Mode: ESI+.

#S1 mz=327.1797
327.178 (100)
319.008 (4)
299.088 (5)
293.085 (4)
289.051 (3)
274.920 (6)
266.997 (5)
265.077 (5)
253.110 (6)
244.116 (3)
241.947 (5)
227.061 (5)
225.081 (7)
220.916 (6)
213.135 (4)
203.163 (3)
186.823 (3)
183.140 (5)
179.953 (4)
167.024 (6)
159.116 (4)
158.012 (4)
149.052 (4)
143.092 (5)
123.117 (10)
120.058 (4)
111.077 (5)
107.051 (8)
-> By mass alone: 159.116 C12H15+, 123.117 C9H15+. Observed at 4.0 min.

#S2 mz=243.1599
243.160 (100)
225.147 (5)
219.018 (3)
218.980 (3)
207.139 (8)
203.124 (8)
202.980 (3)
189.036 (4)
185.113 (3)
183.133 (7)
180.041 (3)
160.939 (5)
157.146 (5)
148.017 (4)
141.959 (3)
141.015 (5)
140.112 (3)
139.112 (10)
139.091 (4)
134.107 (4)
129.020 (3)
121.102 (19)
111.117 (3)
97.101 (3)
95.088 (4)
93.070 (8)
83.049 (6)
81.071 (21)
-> The ion is C13H23O4+. Observed at 4.1 min.

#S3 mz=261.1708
245.888 (5)
245.165 (8)
244.162 (19)
243.160 (100) = C13H23O4+ (loss of H2O)
243.020 (10)
225.133 (7)
210.885 (7)
204.131 (11)
203.130 (5)
194.993 (8)
190.993 (10)
185.968 (7)
169.086 (6)
164.981 (5)
161.137 (9)
158.971 (7)
150.019 (7)
142.900 (5)
141.960 (11)
139.112 (32) = C9H15O+ (loss of C4H10O4)
133.970 (8)
131.083 (7)
121.063 (7)
97.103 (10)
95.088 (19)
93.071 (17)
83.043 (8)
79.053 (7) = C6H7+ (loss of C7H18O5)
-> Tentative composition C13H25O5+. Another ion of the same compound would help confirm this. (p = 0.64). Observed at 4.1 min.

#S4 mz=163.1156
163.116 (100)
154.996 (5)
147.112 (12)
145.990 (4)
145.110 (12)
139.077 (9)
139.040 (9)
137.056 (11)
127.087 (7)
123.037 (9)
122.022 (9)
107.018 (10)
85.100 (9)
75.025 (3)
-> Tentative composition C8H19OS+. A better scan would help confirm this. Observed at 4.1 min.

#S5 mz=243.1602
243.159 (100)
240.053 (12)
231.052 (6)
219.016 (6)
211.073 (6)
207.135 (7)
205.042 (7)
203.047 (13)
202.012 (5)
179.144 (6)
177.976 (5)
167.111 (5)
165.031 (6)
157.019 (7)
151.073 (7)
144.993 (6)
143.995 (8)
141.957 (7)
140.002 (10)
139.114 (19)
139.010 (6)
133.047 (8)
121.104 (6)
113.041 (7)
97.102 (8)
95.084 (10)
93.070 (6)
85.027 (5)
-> The ion is C13H23O4+. A better scan would help confirm this. Observed at 4.1 min.

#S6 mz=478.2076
478.211 (15) = precursor
458.253 (5)
439.173 (5)
435.176 (6)
351.150 (6)
338.986 (6)
334.165 (5) = C18H24NO5+ (loss of C6H8O4)
318.004 (5)
304.199 (8)
303.178 (10)
302.175 (100) = C18H24NO3+ (loss of C6H8O6)
302.126 (5) = C13H20NO7+ (loss of C11H12O2)
268.131 (13) = C14H20O5+•
238.126 (20)
222.942 (5)
220.084 (5)
211.113 (5) = C15H15O+
193.063 (5)
180.140 (6) = C11H18NO+
179.131 (26) = C11H17NO+•
178.079 (5)
174.084 (5)
167.004 (6)
165.058 (5)
151.074 (5)
149.061 (6) = C9H9O2+
123.043 (6)
86.096 (5) = C5H12N+
-> Tentative composition C24H32NO9+. (p = 0.55). Observed at 4.2 min.

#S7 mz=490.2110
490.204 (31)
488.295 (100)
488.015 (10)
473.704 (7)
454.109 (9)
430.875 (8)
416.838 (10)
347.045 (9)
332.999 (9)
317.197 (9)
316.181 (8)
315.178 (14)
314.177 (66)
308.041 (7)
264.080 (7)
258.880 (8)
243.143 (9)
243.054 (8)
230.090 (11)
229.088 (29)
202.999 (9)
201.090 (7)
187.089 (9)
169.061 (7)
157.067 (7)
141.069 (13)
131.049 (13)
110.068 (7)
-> Losses from the precursor: C6H8O6 to 314.177. By mass alone: 169.061 C7H9N2O3+. Observed at 4.2 min.

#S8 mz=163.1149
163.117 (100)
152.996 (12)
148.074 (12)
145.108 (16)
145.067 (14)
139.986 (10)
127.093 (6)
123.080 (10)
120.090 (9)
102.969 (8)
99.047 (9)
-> Tentative composition C8H19OS+. A better scan would help confirm this. Observed at 4.2 min.

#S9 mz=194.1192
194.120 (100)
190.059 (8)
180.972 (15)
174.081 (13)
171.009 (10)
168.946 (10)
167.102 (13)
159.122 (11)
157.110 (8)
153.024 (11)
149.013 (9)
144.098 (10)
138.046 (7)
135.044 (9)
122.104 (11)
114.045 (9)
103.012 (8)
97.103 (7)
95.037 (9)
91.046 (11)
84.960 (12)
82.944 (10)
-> Tentative composition C11H16NO2+. A better scan would help confirm this. Observed at 4.3 min.

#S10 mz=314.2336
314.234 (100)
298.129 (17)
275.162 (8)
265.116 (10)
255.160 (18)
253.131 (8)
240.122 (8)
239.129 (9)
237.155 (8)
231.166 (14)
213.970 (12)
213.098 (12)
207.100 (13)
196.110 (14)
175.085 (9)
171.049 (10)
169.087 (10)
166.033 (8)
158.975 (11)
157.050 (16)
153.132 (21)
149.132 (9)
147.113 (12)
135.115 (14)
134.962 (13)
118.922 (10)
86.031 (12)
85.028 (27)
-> Tentative composition C17H32NO4+. Observed at 4.3 min.

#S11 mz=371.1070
371.110 (100) = precursor
369.220 (3)
369.148 (3)
355.260 (3)
354.265 (3)
352.180 (3)
343.088 (2)
329.124 (2)
328.097 (5)
309.202 (3)
305.169 (2)
292.842 (2)
283.052 (2)
253.036 (2)
247.947 (2)
230.935 (3)
226.026 (3)
221.099 (2)
216.951 (2)
209.087 (3)
205.159 (3)
205.136 (3)
180.101 (2)
160.085 (3)
149.078 (7)
148.075 (55) = C9H10NO+
138.102 (2)
78.033 (2) = C5H4N+
-> Tentative composition C19H19N2O4S+. A better scan would help confirm this. (p = 0.77). Observed at 4.3 min.

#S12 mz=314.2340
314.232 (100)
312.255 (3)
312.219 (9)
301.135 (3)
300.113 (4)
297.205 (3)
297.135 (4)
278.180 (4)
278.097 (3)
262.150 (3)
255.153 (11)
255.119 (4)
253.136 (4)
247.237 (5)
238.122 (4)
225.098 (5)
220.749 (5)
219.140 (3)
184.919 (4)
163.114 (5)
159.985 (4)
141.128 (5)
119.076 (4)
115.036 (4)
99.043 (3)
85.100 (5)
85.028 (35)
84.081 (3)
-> Tentative composition C17H32NO4+. Observed at 4.3 min.

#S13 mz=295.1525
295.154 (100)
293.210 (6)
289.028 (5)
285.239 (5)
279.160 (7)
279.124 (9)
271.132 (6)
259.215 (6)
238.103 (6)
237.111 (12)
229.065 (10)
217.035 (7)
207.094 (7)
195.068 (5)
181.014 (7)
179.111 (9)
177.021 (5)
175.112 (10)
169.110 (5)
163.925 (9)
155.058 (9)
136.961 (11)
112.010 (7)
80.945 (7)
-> The ion is C14H24NaO5+. Another ion of the same compound would help confirm this. Observed at 4.3 min.

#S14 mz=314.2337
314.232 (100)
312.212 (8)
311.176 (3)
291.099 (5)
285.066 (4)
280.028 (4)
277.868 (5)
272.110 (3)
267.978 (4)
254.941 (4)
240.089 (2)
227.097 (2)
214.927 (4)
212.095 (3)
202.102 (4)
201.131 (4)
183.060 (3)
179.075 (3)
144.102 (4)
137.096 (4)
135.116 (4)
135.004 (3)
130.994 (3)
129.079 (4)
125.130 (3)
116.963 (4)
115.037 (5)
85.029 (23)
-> Tentative composition C17H32NO4+. Observed at 4.3 min.

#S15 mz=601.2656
601.258 (18)
589.051 (5)
585.257 (4)
494.483 (5)
454.320 (5)
424.211 (4)
377.205 (3)
331.134 (3)
303.135 (19) = C16H19N2O4+
301.147 (9)
300.140 (9) = C21H18NO+
299.141 (100) = C17H19N2O3+
285.121 (15) = C11H17N4O5+
284.119 (5) = C19H14N3+
282.091 (4)
273.149 (4)
271.144 (10) = C16H19N2O2+
271.098 (5)
263.083 (4) = C16H11N2O2+
254.098 (4)
244.112 (3)
243.119 (8)
240.119 (4)
239.116 (7)
225.105 (3)
215.170 (4)
212.129 (9) = C11H18NO3+
187.096 (4)
-> Tentative composition C33H37N4O7+. (p = 0.79). Observed at 4.5 min.

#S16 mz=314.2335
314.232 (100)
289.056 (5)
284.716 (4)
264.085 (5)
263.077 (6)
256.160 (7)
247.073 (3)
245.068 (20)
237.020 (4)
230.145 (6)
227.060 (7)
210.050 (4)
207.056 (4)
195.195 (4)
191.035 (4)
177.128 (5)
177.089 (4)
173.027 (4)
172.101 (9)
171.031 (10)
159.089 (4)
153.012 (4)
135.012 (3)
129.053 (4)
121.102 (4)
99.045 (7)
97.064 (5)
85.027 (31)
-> Tentative composition C17H32NO4+. A better scan would help confirm this. Observed at 4.5 min.

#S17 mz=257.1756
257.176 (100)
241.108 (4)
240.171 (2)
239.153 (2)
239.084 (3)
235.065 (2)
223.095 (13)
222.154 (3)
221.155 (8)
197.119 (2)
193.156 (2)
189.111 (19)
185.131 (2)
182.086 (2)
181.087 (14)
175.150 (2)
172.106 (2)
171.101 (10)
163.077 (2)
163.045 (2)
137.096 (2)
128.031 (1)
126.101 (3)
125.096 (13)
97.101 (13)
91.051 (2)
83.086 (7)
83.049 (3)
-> Tentative composition C14H25O4+. Observed at 4.6 min.

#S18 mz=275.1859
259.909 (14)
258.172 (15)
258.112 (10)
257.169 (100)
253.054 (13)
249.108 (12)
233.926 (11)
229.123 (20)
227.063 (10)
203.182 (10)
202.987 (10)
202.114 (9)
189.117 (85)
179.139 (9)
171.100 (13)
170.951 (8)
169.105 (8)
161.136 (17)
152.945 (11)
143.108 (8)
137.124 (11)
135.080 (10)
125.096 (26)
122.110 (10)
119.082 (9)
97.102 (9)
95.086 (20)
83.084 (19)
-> By mass alone: 97.102 C7H13+, 95.086 C7H11+. Observed at 4.6 min.

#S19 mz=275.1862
258.178 (22)
257.176 (100) = C14H25O4+ (loss of H2O)
243.032 (3)
233.079 (4)
220.916 (3)
218.143 (8)
217.143 (22) = C11H21O4+ (loss of C3H6O)
199.132 (13)
191.189 (3)
189.108 (10)
171.104 (5)
169.104 (8)
165.050 (3)
154.132 (7)
153.129 (17) = C10H17O+ (loss of C4H10O4)
146.102 (3)
146.033 (4)
142.961 (3)
135.116 (9)
128.092 (3)
125.094 (8)
111.116 (5)
107.088 (3)
97.102 (6) = C7H13+ (loss of C7H14O5)
95.084 (8)
93.070 (5) = C7H9+ (loss of C7H18O5)
83.084 (3)
81.071 (3)
-> Tentative composition C14H27O5+. (p = 0.55). Observed at 4.6 min.

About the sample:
Sample origin: Homo sapiens
Instrument: maXis 4G
Preparation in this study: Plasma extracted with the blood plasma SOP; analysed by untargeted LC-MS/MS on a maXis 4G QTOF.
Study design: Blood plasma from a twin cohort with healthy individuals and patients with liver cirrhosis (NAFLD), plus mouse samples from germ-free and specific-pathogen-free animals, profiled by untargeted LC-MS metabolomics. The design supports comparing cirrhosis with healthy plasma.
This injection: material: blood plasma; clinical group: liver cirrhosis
Study: Nobel twin study blood plasma
Keywords: blood, serum, twins, NAFLD, Cirrhosis
